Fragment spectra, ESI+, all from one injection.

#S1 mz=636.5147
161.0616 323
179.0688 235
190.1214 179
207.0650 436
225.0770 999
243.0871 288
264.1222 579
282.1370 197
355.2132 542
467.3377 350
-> Not annotated. tR 11.8 min.

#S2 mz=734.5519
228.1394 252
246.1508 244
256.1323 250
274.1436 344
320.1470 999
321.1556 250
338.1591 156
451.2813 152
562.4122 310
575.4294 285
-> No confident match or formula. tR 11.9 min.

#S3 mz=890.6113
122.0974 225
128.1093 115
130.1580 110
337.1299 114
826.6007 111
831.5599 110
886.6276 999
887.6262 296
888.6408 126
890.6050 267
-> Losses from the precursor: CH2O2 + H2O to 826.6007. Fragments with one fitting formula: 130.1580 C8H20N+, 122.0974 C8H12N+. tR 12.3 min.

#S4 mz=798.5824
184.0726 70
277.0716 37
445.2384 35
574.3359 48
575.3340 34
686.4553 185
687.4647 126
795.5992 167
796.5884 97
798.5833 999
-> No confident match or formula. tR 12.5 min.

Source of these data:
Species: Tunicata
Mass spectrometer: Bruker Maxis qTOF
Preparation in this study: Tunicate extracts analysed on a Bruker Maxis qTOF mass spectrometer.
Setting: South Africa marine collection
Material: tunicate extract
Method: Bruker Maxis qTOF
Study: South African Tunicate Collection
